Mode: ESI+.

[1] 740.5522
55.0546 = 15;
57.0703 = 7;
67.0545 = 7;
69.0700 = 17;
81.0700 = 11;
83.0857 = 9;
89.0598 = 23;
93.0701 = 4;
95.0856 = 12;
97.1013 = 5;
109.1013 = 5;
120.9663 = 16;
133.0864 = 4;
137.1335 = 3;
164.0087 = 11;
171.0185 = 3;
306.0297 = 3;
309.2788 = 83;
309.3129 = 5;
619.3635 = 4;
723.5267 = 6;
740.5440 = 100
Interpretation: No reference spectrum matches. Formula: undetermined. Fragments with one fitting formula: 109.1013 C8H13+, 97.1013 C7H13+, 95.0856 C7H11+, 89.0598 C4H9O2+, 83.0857 C6H11+, 81.0700 C6H9+, 69.0700 C5H9+, 67.0545 C5H7+, 57.0703 C4H9+, 55.0546 C4H7+. Commonly read as 89.0598 (polyethylene glycol unit), though other structures fit. Observed at 545 s.

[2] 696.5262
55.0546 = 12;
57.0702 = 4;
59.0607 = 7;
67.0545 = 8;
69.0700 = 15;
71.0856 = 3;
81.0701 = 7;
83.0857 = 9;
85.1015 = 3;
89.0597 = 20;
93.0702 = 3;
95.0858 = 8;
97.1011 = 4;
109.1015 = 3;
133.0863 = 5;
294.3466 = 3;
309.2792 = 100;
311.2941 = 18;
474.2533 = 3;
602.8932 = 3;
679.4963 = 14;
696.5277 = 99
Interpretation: Tentatively CCCCCCCCC=CCCCCCCCC(=O)OCCOCCOCCOCCOCCOCCOCCOCCOCCO or a related isomer (C36H70O11, [M+NH4]+). Class: Fatty Acyls. Confidence 0.63. Observed at 546 s.
Possible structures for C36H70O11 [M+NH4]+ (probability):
- 0.63 CCCCCCCCC=CCCCCCCCC(=O)OCCOCCOCCOCCOCCOCCOCCOCCOCCO
- 0.37 other
Peaks:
- 55.0546: C4H7+
- 57.0702: C4H9+
- 67.0545: C5H7+
- 69.0700: C5H9+
- 81.0701: C6H9+
- 83.0857: C6H11+
- 89.0597: C4H9O2+
- 95.0858: C7H11+
- 97.1011: C7H13+
- 133.0863: C6H13O3+
- 309.2792: C20H37O2+
- 311.2941: C20H39O2+
- 696.5277: precursor

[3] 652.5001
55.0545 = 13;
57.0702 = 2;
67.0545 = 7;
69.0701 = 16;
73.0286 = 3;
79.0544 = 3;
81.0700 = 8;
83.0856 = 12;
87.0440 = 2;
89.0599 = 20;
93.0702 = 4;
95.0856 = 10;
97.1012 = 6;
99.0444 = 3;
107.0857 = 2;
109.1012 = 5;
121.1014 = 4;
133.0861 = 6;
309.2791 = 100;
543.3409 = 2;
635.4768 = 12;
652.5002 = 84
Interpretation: Tentatively CCCCCCCCC=CCCCCCCCC(=O)OCCOCCOCCOCCOCCOCCOCCOCCO or a related isomer (C34H66O10, [M+NH4]+). Class: Fatty Acyls. Confidence 0.67. Observed at 546 s.
Possible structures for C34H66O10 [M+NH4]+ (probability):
- 0.67 CCCCCCCCC=CCCCCCCCC(=O)OCCOCCOCCOCCOCCOCCOCCOCCO
- 0.33 other
Peaks:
- 55.0545: C4H7+
- 67.0545: C5H7+
- 69.0701: C5H9+
- 81.0700: C6H9+
- 83.0856: C6H11+
- 93.0702: C7H9+
- 95.0856: C7H11+
- 97.1012: C7H13+
- 109.1012: C8H13+
- 309.2791: C20H37O2+
- 652.5002: precursor

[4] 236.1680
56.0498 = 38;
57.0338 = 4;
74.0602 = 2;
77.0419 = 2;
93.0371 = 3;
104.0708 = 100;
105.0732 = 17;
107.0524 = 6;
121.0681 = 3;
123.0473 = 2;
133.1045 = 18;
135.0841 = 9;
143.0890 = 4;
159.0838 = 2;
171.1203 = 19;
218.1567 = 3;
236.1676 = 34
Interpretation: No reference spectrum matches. Candidate ion formulas, none certain: C11H26NO2S+, score 0.89. The first would be C11H25NO2S as [M+H]+. If C11H26NO2S+: fragment formulas: 171.1203 C10H19S+, 135.0841 C6H15OS+, 133.1045 C7H17S+, 107.0524 C4H11OS+, 104.0708 C4H10NO2+, 56.0498 C3H6N+. Observed at 546 s.

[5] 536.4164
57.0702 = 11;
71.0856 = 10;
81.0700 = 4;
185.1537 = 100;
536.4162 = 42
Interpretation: Tentatively CCCCCCCCC(=O)OCCOCCOCCOCCOCCOC(=O)CCCCCCCC (C28H54O8, [M+NH4]+). Class: Glycerolipids. Confidence 0.57. Observed at 548 s.
Possible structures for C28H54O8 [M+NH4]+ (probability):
- 0.57 CCCCCCCCC(=O)OCCOCCOCCOCCOCCOC(=O)CCCCCCCC
- 0.43 other
Peaks:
- 57.0702: C4H9+
- 71.0856: C5H11+
- 185.1537: C11H21O2+
- 536.4162: precursor

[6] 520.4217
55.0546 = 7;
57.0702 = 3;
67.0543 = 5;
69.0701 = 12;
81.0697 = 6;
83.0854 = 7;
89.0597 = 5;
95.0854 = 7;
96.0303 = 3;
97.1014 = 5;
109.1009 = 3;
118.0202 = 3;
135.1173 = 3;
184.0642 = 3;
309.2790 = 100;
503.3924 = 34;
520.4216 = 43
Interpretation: Likely formula C28H54O7 ([M+NH4]+, ion C28H58NO7+). Some main peaks are unassigned, so the spectrum may be mixed. Observed at 548 s.

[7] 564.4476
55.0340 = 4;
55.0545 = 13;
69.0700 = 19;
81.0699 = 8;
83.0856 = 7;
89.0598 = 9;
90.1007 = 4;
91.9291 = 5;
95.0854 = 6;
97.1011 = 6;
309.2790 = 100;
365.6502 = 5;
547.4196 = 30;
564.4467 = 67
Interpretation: [M+NH4]+ of C30H58O8; probably CCCCCCCCC=CCCCCCCCC(=O)OCCOCCOCCOCCOCCOCCO or a near isomer. Class: Fatty Acyls. Confidence 0.72. Observed at 548 s.
Possible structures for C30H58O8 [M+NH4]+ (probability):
- 0.72 CCCCCCCCC=CCCCCCCCC(=O)OCCOCCOCCOCCOCCOCCO
- 0.28 other
Peaks:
- 55.0545: C4H7+
- 69.0700: C5H9+
- 81.0699: C6H9+
- 83.0856: C6H11+
- 95.0854: C7H11+
- 97.1011: C7H13+
- 309.2790: C20H37O2+
- 547.4196: C30H59O8+ (loss of NH3)
- 564.4467: precursor

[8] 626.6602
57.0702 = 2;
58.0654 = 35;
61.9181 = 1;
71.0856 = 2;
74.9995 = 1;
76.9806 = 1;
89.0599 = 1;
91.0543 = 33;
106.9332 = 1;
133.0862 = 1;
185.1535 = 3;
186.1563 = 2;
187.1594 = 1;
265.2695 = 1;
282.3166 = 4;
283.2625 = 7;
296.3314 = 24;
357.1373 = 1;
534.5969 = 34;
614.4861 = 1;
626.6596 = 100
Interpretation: Tentatively benzyl-methyl-dioctadecylazanium, CCCCCCCCCCCCCCCCCC[N+](C)(CCCCCCCCCCCCCCCCCC)Cc1ccccc1 or a related isomer (C44H84N, [M]+). Class: Benzene and substituted derivatives. Confidence 0.66. Observed at 549 s.
Possible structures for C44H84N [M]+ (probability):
- 0.66 benzyl-methyl-dioctadecylazanium, CCCCCCCCCCCCCCCCCC[N+](C)(CCCCCCCCCCCCCCCCCC)Cc1ccccc1
- 0.34 other
Peaks:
- 57.0702: C4H9+
- 58.0654: C3H8N+
- 71.0856: C5H11+
- 91.0543: C7H7+
- 296.3314: C20H42N+
- 534.5969: C37H76N+ (loss of C7H8)
- 626.6596: precursor

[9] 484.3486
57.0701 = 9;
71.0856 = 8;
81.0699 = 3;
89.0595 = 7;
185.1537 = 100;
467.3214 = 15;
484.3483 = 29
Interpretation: [M+NH4]+ of C23H46O9, probably CCCCCCCCC(=O)OCCOCCOCCOCCOCCOCCOCCO. Class: Fatty Acyls. Confidence 0.72. Observed at 549 s.
Possible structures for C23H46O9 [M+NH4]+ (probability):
- 0.72 CCCCCCCCC(=O)OCCOCCOCCOCCOCCOCCOCCO
- 0.28 other
Peaks:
- 57.0701: C4H9+ (piece *CCCC)
- 71.0856: C5H11+ (piece *CCCCC)
- 89.0595: C4H9O2+ (piece *CCOCCO)
- 185.1537: C11H21O2+ (piece *CCOC(=O)CCCCCCCC)
- 467.3214: C23H47O9+ (loss of NH3)
- 484.3483: precursor

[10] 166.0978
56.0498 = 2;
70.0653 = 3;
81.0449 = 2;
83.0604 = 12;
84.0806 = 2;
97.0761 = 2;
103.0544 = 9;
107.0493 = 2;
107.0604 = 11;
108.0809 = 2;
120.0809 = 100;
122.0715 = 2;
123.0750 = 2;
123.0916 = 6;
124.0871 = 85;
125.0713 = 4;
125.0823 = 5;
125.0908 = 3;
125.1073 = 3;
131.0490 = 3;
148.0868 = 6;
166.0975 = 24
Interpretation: Likely formula C8H11N3O ([M+H]+, ion C8H12N3O+). Confidence 0.85. Observed at 553 s.
Possible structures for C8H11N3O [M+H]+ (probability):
- 0.10 N-(4,6-dimethylpyrimidin-2-yl)acetamide, CC(=O)Nc1nc(C)cc(C)n1
- 0.90 other
Peaks:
- 83.0604: C4H7N2+ (loss of C4H5NO)
- 107.0604: C6H7N2+ (loss of C2H5NO)
- 123.0916: C7H11N2+ (loss of HNCO)
- 124.0871: C6H10N3+ (loss of C2H2O)
- 125.0713: C6H9N2O+ (loss of C2H3N)
- 148.0868: C8H10N3+ (loss of H2O)
- 166.0975: precursor

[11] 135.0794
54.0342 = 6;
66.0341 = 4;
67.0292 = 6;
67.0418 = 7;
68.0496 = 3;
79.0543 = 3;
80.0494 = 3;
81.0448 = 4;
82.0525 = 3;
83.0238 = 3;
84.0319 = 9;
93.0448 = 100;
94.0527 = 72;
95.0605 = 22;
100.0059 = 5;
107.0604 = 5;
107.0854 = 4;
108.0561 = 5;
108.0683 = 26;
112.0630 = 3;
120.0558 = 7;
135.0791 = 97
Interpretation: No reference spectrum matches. Formula: undetermined. Mass differences fit HCN to 108.0683. Fragments with one fitting formula: 120.0558 C6H6N3+, 107.0604 C6H7N2+, 95.0605 C5H7N2+, 93.0448 C5H5N2+, 67.0292 C3H3N2+. Observed at 555 s.

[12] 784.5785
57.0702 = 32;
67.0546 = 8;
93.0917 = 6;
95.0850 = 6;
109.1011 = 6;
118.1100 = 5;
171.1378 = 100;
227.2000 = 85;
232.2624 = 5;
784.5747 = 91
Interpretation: Tentatively CCCCCCCCCCCC(=O)OCCOCCOCCOCCOCCOCCOCCOCCOCCOCCOC(=O)CCCCCCC or a related isomer (C40H78O13, [M+NH4]+). A better scan would help confirm this. Confidence 0.64. Observed at 557 s.
Possible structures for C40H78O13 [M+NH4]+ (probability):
- 0.64 CCCCCCCCCCCC(=O)OCCOCCOCCOCCOCCOCCOCCOCCOCCOCCOC(=O)CCCCCCC
- 0.04 CCCCCCCCCCCC(=O)OCCOCCOCCOCCOCCOCCOCCOCCOCCOCCOC(=O)C(CC)CCCC
- 0.32 other
Peaks:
- 57.0702: C4H9+
- 67.0546: C5H7+
- 95.0850: C7H11+
- 109.1011: C8H13+
- 171.1378: C10H19O2+
- 227.2000: C14H27O2+
- 784.5747: precursor

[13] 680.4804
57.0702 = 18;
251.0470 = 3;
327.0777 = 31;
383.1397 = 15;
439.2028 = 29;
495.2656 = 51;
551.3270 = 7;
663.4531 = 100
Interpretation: [M+NH4]+ of C42H63O4P, probably Tris(2,4-di-tert-butylphenyl)phosphate, CC(C)(C)c1ccc(OP(=O)(Oc2ccc(C(C)(C)C)cc2C(C)(C)C)Oc2ccc(C(C)(C)C)cc2C(C)(C)C)c(C(C)(C)C)c1. Class: Organic phosphoric acids and derivatives. Confidence 0.73. Observed at 559 s.
Possible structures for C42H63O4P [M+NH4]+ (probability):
- 0.73 Tris(2,4-di-tert-butylphenyl)phosphate, CC(C)(C)c1ccc(OP(=O)(Oc2ccc(C(C)(C)C)cc2C(C)(C)C)Oc2ccc(C(C)(C)C)cc2C(C)(C)C)c(C(C)(C)C)c1
- 0.27 other
Peaks:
- 57.0702: C4H9+ (piece *C(C)(C)C)
- 327.0777: C18H16O4P+
- 383.1397: C22H24O4P+
- 439.2028: C26H32O4P+
- 495.2656: C30H40O4P+ (loss of C12H27N)
- 551.3270: C34H48O4P+ (loss of C8H19N)
- 663.4531: C42H64O4P+ (loss of NH3)

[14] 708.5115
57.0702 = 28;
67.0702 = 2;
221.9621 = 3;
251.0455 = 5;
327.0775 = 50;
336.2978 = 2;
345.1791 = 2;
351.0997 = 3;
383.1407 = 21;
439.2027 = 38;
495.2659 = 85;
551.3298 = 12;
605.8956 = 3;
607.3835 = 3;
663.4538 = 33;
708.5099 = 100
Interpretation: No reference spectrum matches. Formula: undetermined. Mass differences fit C2H7N to 663.4538. Fragments with one fitting formula: 57.0702 C4H9+. Observed at 560 s.

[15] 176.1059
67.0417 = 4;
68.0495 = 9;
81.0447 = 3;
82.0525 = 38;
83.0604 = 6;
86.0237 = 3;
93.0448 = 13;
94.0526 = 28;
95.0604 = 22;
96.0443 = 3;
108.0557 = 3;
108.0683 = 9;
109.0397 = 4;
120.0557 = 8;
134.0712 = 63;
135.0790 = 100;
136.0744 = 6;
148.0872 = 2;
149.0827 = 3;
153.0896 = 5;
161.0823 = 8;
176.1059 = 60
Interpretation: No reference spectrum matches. Formula: undetermined. Fragments with one fitting formula: 161.0823 C8H9N4+, 134.0712 C7H8N3+, 120.0557 C6H6N3+, 68.0495 C4H6N+. Observed at 563 s.

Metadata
Sample origin: Pseudomonas aeruginosa
Mass spectrometer: Q Exactive
Study design: Eight clinical Pseudomonas aeruginosa isolates from cystic fibrosis patients were cultured in LB and extracted with three solvent methods to profile specialized metabolites such as quinolones, rhamnolipids, phenazines and pyochelins. Extraction solvent effects on metabolite diversity were compared.
Strain: isolate VVP11
Extract: ethanol
Material: culture
Medium: Lysogeny Broth (LB)
Health: cystic fibrosis clinical isolate
Project: P aeruginosa specialized metabolome
